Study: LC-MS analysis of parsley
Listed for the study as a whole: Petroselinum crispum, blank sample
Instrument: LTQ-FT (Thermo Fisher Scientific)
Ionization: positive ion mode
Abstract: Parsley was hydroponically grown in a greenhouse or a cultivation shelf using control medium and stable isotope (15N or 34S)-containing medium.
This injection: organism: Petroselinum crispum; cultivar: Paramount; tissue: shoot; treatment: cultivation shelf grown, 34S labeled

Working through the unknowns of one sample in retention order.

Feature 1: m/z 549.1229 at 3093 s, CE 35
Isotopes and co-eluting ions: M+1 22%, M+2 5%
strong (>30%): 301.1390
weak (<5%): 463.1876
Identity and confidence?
Best ion formula, uncertain: C25H25O14+. A better scan would help confirm this. Some main peaks are unassigned, so the spectrum may be mixed.

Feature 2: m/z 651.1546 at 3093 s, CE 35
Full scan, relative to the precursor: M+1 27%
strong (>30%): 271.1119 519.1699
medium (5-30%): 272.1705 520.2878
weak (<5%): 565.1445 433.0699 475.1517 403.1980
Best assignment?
Ion formula C29H31O17+; adduct and structure open. A better scan would help confirm this.
Assigned peaks: 271.1119 = C20H15O+

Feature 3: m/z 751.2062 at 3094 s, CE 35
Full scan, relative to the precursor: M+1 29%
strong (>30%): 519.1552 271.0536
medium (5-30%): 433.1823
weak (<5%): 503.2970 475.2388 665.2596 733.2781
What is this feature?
Candidate ion formulas, none certain: C26H45N2O19P2+ 0.08.

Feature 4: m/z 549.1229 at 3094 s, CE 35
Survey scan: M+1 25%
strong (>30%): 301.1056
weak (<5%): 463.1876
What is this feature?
Best ion formula, uncertain: C25H25O14+. A better scan would help confirm this.

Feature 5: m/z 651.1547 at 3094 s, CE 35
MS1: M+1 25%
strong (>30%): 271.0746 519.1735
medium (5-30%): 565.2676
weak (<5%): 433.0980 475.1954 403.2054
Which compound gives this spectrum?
Ion formula C29H31O17+; adduct and structure open. A better scan would help confirm this.
Assigned peaks: 433.0980 = C17H21O13+; 271.0746 = C19H11O2+

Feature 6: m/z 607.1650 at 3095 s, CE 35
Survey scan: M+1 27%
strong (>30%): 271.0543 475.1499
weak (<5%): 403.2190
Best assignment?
Best ion formula, uncertain: C28H31O15+. A better scan would help confirm this.

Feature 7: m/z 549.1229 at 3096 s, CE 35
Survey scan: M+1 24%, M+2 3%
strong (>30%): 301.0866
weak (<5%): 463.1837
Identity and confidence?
Best ion formula, uncertain: C25H25O14+. A better scan would help confirm this.
Possible structures (probability): Peonidin 3-(6''-malonyl-glucoside), COc1cc(-c2[o+]c3cc(O)cc(O)c3cc2OC2OC(COC(=O)CC(=O)O)C(O)C(O)C2O)ccc1O as [M]+: 0.15; Chrysoeriol 7-O-(6''-malonyl-glucoside), COc1cc(-c2cc(=O)c3c(O)cc(OC4OC(COC(=O)CC(=O)O)C(O)C(O)C4O)cc3o2)ccc1O as [M+H]+: 0.06; COc1c(OC2OC(COC(=O)CC(=O)O)C(O)C(O)C2O)cc2oc(-c3ccc(O)cc3)cc(=O)c2c1O as [M+H]+: 0.05; Luteolin 4'-methyl ether 7-(6''-malonylglucoside), COc1ccc(-c2cc(=O)c3c(O)cc(OC4OC(COC(=O)CC(=O)O)C(O)C(O)C4O)cc3o2)cc1O as [M+H]+: 0.05; other: 0.69
Assigned peaks: 301.0866 = C20H13O3+

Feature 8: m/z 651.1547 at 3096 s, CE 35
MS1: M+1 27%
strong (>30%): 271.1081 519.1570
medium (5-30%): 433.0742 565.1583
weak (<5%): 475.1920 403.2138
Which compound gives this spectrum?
Ion formula C29H31O17+; adduct and structure open. A better scan would help confirm this. Some main peaks are unassigned, so the spectrum may be mixed.

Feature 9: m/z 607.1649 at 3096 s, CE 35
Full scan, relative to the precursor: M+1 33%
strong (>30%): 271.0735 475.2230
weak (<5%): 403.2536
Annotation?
Best ion formula, uncertain: C28H31O15+. A better scan would help confirm this.

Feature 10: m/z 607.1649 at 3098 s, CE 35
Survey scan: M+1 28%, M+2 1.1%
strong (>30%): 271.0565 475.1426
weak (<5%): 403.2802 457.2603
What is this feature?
Best ion formula, uncertain: C28H31O15+. A better scan would help confirm this.

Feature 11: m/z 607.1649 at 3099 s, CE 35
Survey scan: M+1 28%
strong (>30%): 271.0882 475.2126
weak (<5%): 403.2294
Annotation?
Best ion formula, uncertain: C28H31O15+. A better scan would help confirm this. Some main peaks are unassigned, so the spectrum may be mixed.

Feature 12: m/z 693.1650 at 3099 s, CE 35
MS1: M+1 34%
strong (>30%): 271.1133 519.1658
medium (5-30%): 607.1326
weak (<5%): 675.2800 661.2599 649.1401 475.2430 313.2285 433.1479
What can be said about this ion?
Candidate ion formulas, none certain: C30H30N4NaO14+ 0.20.

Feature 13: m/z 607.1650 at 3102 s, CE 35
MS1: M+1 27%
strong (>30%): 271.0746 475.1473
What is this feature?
Best ion formula, uncertain: C28H31O15+. A better scan would help confirm this.
Assigned peaks: 271.0746 = C19H11O2+

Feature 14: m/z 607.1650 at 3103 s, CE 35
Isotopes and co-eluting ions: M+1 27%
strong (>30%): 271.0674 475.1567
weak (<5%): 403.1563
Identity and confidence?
Best ion formula, uncertain: C28H31O15+. A better scan would help confirm this.

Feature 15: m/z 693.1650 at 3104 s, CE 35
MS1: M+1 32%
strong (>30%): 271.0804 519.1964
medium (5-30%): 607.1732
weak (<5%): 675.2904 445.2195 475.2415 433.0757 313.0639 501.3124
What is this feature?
Candidate ion formulas, none certain: C23H39N2O18P2+ 0.13.

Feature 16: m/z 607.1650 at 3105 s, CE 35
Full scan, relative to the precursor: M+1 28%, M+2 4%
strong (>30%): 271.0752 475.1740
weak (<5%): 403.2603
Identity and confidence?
Best ion formula, uncertain: C28H31O15+. A better scan would help confirm this.
Assigned peaks: 271.0752 = C19H11O2+

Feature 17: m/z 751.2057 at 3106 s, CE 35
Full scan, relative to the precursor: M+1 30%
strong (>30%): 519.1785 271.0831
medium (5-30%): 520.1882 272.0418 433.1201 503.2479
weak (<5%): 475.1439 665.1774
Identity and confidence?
Candidate ion formulas, none certain: C28H40N4O18P+ 0.09.

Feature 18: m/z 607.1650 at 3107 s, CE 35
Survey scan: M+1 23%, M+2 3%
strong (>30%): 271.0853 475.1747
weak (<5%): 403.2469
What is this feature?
Best ion formula, uncertain: C28H31O15+. A better scan would help confirm this. Some main peaks are unassigned, so the spectrum may be mixed.

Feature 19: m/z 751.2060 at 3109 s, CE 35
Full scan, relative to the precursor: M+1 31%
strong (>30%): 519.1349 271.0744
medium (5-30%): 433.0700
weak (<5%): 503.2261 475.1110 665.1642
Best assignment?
Candidate ion formulas, none certain: C28H40N4O18P+ 0.19.

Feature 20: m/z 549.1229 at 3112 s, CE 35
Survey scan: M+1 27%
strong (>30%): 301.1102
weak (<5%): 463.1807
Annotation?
Best ion formula, uncertain: C25H25O14+. A better scan would help confirm this.

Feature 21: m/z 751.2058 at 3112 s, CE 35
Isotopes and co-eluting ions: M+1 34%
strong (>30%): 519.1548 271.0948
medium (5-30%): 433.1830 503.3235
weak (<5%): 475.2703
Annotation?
Candidate ion formulas, none certain: C32H40NaO19+ 0.83. Top candidate: [M+Na]+ of C32H40O19. If C32H40NaO19+: fragment formulas: 433.1830 C21H30NaO8+, 271.0948 C14H16NaO4+.

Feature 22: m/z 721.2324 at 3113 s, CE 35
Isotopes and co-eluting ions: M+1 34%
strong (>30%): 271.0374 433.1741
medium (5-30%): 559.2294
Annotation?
Candidate ion formulas, none certain: C28H42N4O16P+ 0.10.

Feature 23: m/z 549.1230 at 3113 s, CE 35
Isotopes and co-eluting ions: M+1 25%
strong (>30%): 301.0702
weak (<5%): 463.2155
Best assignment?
Best ion formula, uncertain: C25H25O14+.
Possible structures (probability): Peonidin 3-(6''-malonyl-glucoside), COc1cc(-c2[o+]c3cc(O)cc(O)c3cc2OC2OC(COC(=O)CC(=O)O)C(O)C(O)C2O)ccc1O as [M]+: 0.18; Chrysoeriol 7-O-(6''-malonyl-glucoside), COc1cc(-c2cc(=O)c3c(O)cc(OC4OC(COC(=O)CC(=O)O)C(O)C(O)C4O)cc3o2)ccc1O as [M+H]+: 0.07; COc1c(OC2OC(COC(=O)CC(=O)O)C(O)C(O)C2O)cc2oc(-c3ccc(O)cc3)cc(=O)c2c1O as [M+H]+: 0.06; COc1c(OC2OC(COC(=O)CC(=O)O)C(O)C(O)C2O)cc2occ(-c3ccc(O)cc3)c(=O)c2c1O as [M+H]+: 0.06; other: 0.63
Assigned peaks: 301.0702 = C16H13O6+

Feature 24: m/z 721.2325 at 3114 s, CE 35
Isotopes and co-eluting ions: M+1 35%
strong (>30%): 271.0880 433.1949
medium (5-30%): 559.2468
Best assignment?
Candidate ion formulas, none certain: C28H42N4O16P+ 0.12.

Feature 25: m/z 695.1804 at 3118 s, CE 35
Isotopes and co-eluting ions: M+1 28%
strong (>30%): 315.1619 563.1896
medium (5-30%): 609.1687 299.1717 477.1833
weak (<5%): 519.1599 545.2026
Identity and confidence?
Candidate ion formulas, none certain: C25H36N4O17P+ 0.10.

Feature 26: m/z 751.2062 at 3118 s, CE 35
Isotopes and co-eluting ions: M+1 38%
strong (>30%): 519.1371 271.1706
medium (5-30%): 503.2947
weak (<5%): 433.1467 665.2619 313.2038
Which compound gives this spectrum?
Candidate ion formulas, none certain: C24H46N2NaO19P2+ 0.15.

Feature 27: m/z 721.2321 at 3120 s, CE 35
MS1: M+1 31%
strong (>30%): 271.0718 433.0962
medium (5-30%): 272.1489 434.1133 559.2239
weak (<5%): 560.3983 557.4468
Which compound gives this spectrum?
Candidate ion formulas, none certain: C29H41N2O19+ 0.20.

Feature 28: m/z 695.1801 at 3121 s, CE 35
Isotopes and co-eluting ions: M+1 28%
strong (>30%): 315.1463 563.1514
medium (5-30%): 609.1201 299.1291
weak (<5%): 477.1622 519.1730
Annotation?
Candidate ion formulas, none certain: C25H36N4O17P+ 0.20.

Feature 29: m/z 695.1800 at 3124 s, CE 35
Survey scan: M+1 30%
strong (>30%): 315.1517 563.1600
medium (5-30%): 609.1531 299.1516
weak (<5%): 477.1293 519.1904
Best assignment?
Candidate ion formulas, none certain: C25H36N4O17P+ 0.09.

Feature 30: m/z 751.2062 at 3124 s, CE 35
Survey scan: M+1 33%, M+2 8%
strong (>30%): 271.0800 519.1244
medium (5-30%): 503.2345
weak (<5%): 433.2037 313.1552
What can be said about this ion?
Candidate ion formulas, none certain: C28H40N4O18P+ 0.21.

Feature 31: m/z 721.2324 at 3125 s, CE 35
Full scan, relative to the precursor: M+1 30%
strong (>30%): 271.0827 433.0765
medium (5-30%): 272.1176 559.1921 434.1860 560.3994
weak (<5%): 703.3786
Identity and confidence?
Candidate ion formulas, none certain: C28H42N4O16P+ 0.11.

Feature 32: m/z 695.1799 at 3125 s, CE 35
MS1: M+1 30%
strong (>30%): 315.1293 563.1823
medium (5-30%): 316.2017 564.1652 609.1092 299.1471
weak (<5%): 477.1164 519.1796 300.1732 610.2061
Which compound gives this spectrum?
Candidate ion formulas, none certain: C25H36N4O17P+ 0.12.

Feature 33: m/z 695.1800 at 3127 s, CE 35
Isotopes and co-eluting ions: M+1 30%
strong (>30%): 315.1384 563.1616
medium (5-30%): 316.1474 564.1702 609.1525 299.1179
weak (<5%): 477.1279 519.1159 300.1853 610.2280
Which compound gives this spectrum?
Candidate ion formulas, none certain: C25H36N4O17P+ 0.09.

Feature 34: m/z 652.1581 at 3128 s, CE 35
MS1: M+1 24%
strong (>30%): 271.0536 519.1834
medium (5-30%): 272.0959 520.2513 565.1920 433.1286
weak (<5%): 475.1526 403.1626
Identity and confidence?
Ion formula C29H31O17+; adduct and structure open. What was isolated is the M+1 isotope of that ion.
